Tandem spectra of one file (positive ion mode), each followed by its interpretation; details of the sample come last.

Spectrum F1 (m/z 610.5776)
57.070 24 C4H9+
69.070 36 C5H9+
71.086 19 C5H11+
81.070 34 C6H9+
83.086 36 C6H11+
93.070 16 C7H9+
95.086 43 C7H11+
97.101 37 C7H13+
107.086 19 C8H11+
109.101 26 C8H13+
111.117 22 C8H15+
121.101 36
135.117 45 C10H15+
149.133 33 C11H17+
163.148 16 C12H19+
247.242 77 C18H31+
265.252 87 C18H33O+
311.294 100 C20H39O2+
Result: [M+NH4]+ of C38H72O4; a weak lead is 2-[(Z)-octadec-9-enoyl]oxyethyl octadecanoate, CCCCCCCCC=CCCCCCCCC(=O)OCCOC(=O)CCCCCCCCCCCCCCCCC or something close to it. Likely class: Fatty Acyls. Retention 6.2 min.

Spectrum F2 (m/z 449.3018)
57.034 3
67.055 10 C5H7+
69.070 8 C5H9+
71.086 2
81.070 17 C6H9+
83.086 10 C6H11+
93.070 2
95.086 20 C7H11+
97.101 7 C7H13+
98.984 52 H4O4P+
109.101 13 C8H13+
121.101 4
123.117 5 C9H15+
127.016 19 C2H8O4P+
155.010 100 C3H8O5P+
183.042 75 C5H12O5P+
201.052 9 C5H14O6P+
447.349 5
Result: Tentatively the lipid LPA O-20:2 (C23H45O6P, [M+H]+). Retention 6.2 min.

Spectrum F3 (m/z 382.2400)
59.050 11 C3H7O+
87.044 100 C4H7O2+
88.048 1
145.086 1
203.127 2
Result: Tentative composition C17H36NO8+. A better scan would help confirm this. Retention 6.2 min.

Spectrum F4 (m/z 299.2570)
57.070 60 C4H9+
69.070 32 C5H9+
71.086 51 C5H11+
81.070 49 C6H9+
83.086 39 C6H11+
89.060 40
95.086 51 C7H11+
97.101 33 C7H13+
107.086 24 C8H11+
109.101 32 C8H13+
121.101 23
133.086 24
133.101 28 C10H13+
145.101 84 C11H13+
159.117 22 C12H15+
197.132 29
211.148 44
253.195 100
Result: The ion is C18H35O3+. Retention 6.3 min.
Candidates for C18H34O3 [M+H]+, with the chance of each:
  FA 18:1+1O, CCCCCCCCC1OC1CCCCCCCC(=O)O (11%)
  10-Oxooctadecanoic acid, CCCCCCCCC(=O)CCCCCCCCC(=O)O (4%)
  something else (85%)

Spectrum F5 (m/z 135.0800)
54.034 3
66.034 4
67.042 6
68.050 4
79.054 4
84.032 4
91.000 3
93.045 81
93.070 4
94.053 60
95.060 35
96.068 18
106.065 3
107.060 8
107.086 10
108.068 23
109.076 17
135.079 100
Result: Tentative composition C9H11O+. Possibly formed in the source. Retention 6.3 min.

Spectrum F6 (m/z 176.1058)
68.050 6 C4H6N+
82.053 37
83.061 4
86.024 3
93.045 7
94.053 15
95.060 19
108.068 7
109.039 2
120.056 6
122.072 3
130.065 4
134.071 46
135.079 100 C7H12NaO+ (loss of C2H3N)
136.086 6
153.090 5
161.082 6
176.106 71 C9H15NNaO+ precursor
Result: Tentative composition C9H15NNaO+. This ion alone may not settle the call. Retention 6.3 min.

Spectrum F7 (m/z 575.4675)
67.055 34 C5H7+
69.070 41 C5H9+
81.070 100 C6H9+
93.070 48 C7H9+
95.086 84 C7H11+
105.070 50 C8H9+
107.086 38 C8H11+
109.101 64 C8H13+
119.086 42 C9H11+
121.101 59
123.117 29 C9H15+
133.101 50 C10H13+
145.101 48 C11H13+
147.117 59 C11H15+
157.101 29 C12H13+
161.132 30 C12H17+
386.378 58
557.458 51 C36H61O4+ (loss of H2O)
Result: Tentative composition C36H63O5+. Retention 6.4 min.

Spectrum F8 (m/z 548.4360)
59.050 18 C3H7O+
69.070 5 C5H9+
81.070 7 C6H9+
84.044 5 C4H6NO+
87.044 41 C4H7O2+
95.085 12 C7H11+
97.028 7 C5H5O2+
97.101 5 C7H13+
109.101 6 C8H13+
127.039 6 C6H7O3+
144.065 15 C6H10NO3+
162.076 30 C6H12NO4+
257.165 6
386.378 100 C27H48N+
387.383 12
530.367 8
531.406 9 C33H55O5+ (loss of NH3)
548.431 48 C33H58NO5+ precursor
Result: Tentative composition C33H58NO5+. Retention 6.4 min.

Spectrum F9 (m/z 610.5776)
57.070 24 C4H9+
69.070 36 C5H9+
71.086 21 C5H11+
81.070 44 C6H9+
83.086 38 C6H11+
95.086 46 C7H11+
97.101 44 C7H13+
107.086 23 C8H11+
109.101 31 C8H13+
111.117 21 C8H15+
121.101 43
123.117 21 C9H15+
135.117 51 C10H15+
149.133 36 C11H17+
163.148 21 C12H19+
247.242 89 C18H31+
265.252 96 C18H33O+
311.294 100 C20H39O2+
Result: [M+NH4]+ of C38H72O4; a weak lead is 2-[(Z)-octadec-9-enoyl]oxyethyl octadecanoate, CCCCCCCCC=CCCCCCCCC(=O)OCCOC(=O)CCCCCCCCCCCCCCCCC or something close to it. Likely class: Fatty Acyls. Retention 6.4 min.

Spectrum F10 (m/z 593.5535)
57.070 35 C4H9+
69.070 57 C5H9+
81.070 69 C6H9+
83.086 65 C6H11+
95.086 73 C7H11+
97.101 64 C7H13+
107.086 31 C8H11+
109.101 46 C8H13+
111.117 32 C8H15+
121.101 67
135.117 70 C10H15+
149.133 39 C11H17+
180.102 43
247.242 95 C18H31+
265.252 100 C18H33O+
301.154 54
310.309 53
311.293 73 C20H39O2+
Result: Tentative composition C38H73O4+. A better scan would help confirm this. Retention 6.5 min.

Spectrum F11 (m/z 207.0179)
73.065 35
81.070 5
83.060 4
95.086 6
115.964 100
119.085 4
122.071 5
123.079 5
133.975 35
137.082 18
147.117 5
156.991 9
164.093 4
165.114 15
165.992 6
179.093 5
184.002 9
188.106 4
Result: Likely inorganic or metal-containing ion. A better scan would help confirm this. Retention 6.5 min.

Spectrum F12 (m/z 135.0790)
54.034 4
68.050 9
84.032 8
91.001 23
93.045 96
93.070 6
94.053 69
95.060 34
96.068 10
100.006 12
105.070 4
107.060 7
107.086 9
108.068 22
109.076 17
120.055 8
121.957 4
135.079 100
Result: Mass differences fit HCN to 108.068. Fragments with one fitting formula: 107.086 C8H11+, 95.060 C5H7N2+, 93.070 C7H9+, 68.050 C4H6N+. Formula: undetermined. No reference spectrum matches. Retention 6.5 min.

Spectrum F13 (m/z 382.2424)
59.050 14 C3H7O+
87.044 100 C4H7O2+
88.047 1
203.128 3
Result: C17H36NO8+; most likely C17H32O8 as [M+NH4]+. No structure assigned. A better scan would help confirm this. Retention 6.5 min.

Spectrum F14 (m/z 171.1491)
55.055 8 C4H7+
72.045 51 C3H6NO+ (loss of C6H13N)
79.055 1
83.086 16 C6H11+ (loss of C3H8N2O)
83.996 1
89.071 82 C3H9N2O+ (loss of C6H10)
90.075 1
97.101 6 C7H13+ (loss of C2H6N2O)
100.112 2
107.085 1
111.081 2
124.086 1
145.927 1
154.086 1
154.134 2
171.149 100 C9H19N2O+ precursor
Result: C9H19N2O+; most likely C9H18N2O as [M+H]+. No structure assigned. Retention 6.5 min.
Candidates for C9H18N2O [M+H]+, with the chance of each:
  3-Cyclohexyl-1,1-dimethylurea, CN(C)C(=O)NC1CCCCC1 (28%)
  something else (72%)

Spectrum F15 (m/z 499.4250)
59.050 3 C3H7O+
87.044 24 C4H7O2+
88.047 2
95.085 1
114.055 1
160.076 1
386.380 3 C27H48N+
451.405 1
481.414 3 C32H53N2O+ (loss of H2O)
482.401 3 C32H52NO2+ (loss of NH3)
499.426 100 C32H55N2O2+ precursor
Result: C32H55N2O2+; most likely C32H54N2O2 as [M+H]+. No structure assigned. A better scan would help confirm this. Retention 6.5 min.
Candidates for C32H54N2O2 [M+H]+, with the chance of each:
  N-behenoyl-5-hydroxytryptamide, CCCCCCCCCCCCCCCCCCCCCC(=O)NCCc1c[nH]c2ccc(O)cc12 (31%)
  something else (69%)

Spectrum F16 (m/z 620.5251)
67.055 68 C5H7+
69.070 43 C5H9+
81.070 100 C6H9+
83.086 32 C6H11+
93.070 46 C7H9+
95.086 98 C7H11+
97.101 35 C7H13+
105.070 30 C8H9+
107.086 40 C8H11+
109.101 66 C8H13+
119.086 43 C9H11+
121.101 43
123.117 34 C9H15+
133.101 31 C10H13+
135.117 31 C10H15+
145.101 28 C11H13+
149.133 26 C11H17+
585.488 44 C38H65O4+ (loss of H2O + NH3)
Result: Tentative composition C38H70NO5+. Retention 6.5 min.

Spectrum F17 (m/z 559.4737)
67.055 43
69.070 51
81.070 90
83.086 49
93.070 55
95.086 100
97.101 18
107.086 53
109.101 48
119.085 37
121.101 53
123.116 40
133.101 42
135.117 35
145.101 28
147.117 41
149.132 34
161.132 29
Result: Candidate ion formulas, none certain: C36H63O4+, score 0.51. Assuming C36H63O4+: main product ions: 161.132 C12H17+, 149.132 C11H17+, 147.117 C11H15+, 145.101 C11H13+, 135.117 C10H15+, 133.101 C10H13+, 123.116 C9H15+, 119.085 C9H11+, 109.101 C8H13+, 107.086 C8H11+, 97.101 C7H13+, 95.086 C7H11+, 93.070 C7H9+, 83.086 C6H11+, 81.070 C6H9+, 69.070 C5H9+, 67.055 C5H7+. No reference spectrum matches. Retention 6.5 min.

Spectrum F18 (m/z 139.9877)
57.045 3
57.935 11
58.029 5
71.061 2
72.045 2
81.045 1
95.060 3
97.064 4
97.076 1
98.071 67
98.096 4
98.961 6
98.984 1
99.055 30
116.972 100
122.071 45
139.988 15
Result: Formula: undetermined. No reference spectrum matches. Retention 6.6 min.

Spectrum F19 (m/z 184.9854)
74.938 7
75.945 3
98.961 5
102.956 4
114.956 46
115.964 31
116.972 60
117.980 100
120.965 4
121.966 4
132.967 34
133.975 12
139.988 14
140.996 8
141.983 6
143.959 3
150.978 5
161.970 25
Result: Likely inorganic or metal-containing ion. Retention 6.6 min.

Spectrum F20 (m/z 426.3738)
69.070 10 C5H9+
81.070 22 C6H9+
95.085 45 C7H11+
107.086 16 C8H11+
109.101 25 C8H13+
121.101 13
133.101 11 C10H13+
135.117 17 C10H15+
145.101 9 C11H13+
147.116 10 C11H15+
149.132 14 C11H17+
159.117 31 C12H15+
161.133 12 C12H17+
165.091 11
173.132 10 C13H17+
367.336 36 C27H43+ (loss of C2H5NO)
384.362 29 C27H46N+ (loss of C2H2O)
426.373 100 C29H48NO+ precursor
Result: Tentative composition C29H48NO+. Likely class: Steroids and steroid derivatives. Retention 6.6 min.
Candidates, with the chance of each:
  CC(=O)NC1CCC2(C)C(=CC=C3C2CCC2(C)C3CCC2C(C)CCCC(C)C)C1 as [M+H]+ (7%)
  CC(=O)NC1CC2C3CCC(C(C)CCCC(C)C)C3(C)CCC2C2(C)CCC(O)CC12O as [M+H-2H2O]+ (4%)
  something else (89%)

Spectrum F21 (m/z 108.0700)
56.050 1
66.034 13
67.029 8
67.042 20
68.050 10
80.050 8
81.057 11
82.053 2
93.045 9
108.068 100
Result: Fragments with one fitting formula: 80.050 C5H6N+, 68.050 C4H6N+, 67.029 C3H3N2+, 66.034 C4H4N+. Formula: undetermined. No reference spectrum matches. Retention 6.6 min.

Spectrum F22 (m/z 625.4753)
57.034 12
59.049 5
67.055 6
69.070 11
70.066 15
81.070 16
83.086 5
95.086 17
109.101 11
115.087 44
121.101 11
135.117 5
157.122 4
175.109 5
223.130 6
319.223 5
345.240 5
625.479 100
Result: Fragments with one fitting formula: 135.117 C10H15+, 115.087 C5H11N2O+, 109.101 C8H13+, 95.086 C7H11+, 83.086 C6H11+, 81.070 C6H9+, 70.066 C4H8N+, 69.070 C5H9+, 67.055 C5H7+, 59.049 C3H7O+, 57.034 C3H5O+. Often a marker: 70.066 (proline immonium); isomers are possible. Candidate ion formulas, none certain: C35H65N2O7+, score 0.09. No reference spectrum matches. Retention 6.6 min.

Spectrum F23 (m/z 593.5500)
69.070 25 C5H9+
71.086 18 C5H11+
81.070 31 C6H9+
83.086 34 C6H11+
95.086 39 C7H11+
97.101 29 C7H13+
107.085 18 C8H11+
109.101 27 C8H13+
121.101 29
135.117 39 C10H15+
142.939 100
149.132 23 C11H17+
175.985 27
247.242 49 C18H31+
265.252 48 C18H33O+
301.154 19
310.309 42
311.292 29 C20H39O2+
Result: The ion is C38H73O4+. This ion alone may not settle the call. Retention 6.6 min.

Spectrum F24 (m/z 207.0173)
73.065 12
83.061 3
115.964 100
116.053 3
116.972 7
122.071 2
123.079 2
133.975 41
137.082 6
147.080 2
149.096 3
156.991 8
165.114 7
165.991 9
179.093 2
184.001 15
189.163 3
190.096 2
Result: Likely inorganic or metal-containing ion. A better scan would help confirm this. Retention 6.6 min.

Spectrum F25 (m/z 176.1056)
68.050 4 C4H6N+
82.053 35
83.061 2
86.024 2
93.045 7
94.052 12
95.060 19
108.068 8
109.040 2
120.055 5
130.065 2
134.071 47
135.079 100 C7H12NaO+ (loss of C2H3N)
136.083 4
148.086 2
153.089 6
161.083 8
176.106 71 C9H15NNaO+ precursor
Result: Tentative composition C9H15NNaO+. This ion alone may not settle the call. Retention 6.7 min.

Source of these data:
Species: Homo sapiens
MS platform: Q Exactive
Preparation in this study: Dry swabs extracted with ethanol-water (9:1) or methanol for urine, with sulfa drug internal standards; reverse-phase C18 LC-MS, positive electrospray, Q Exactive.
Sample: clinical group: healthy; method: C18 positive ESI, Q Exactive; extract: ethanol-water (9:1); material: feces
Data set: Amerindians UrbanizationGradient
Keywords: feces, urine, skin, urban
Accession: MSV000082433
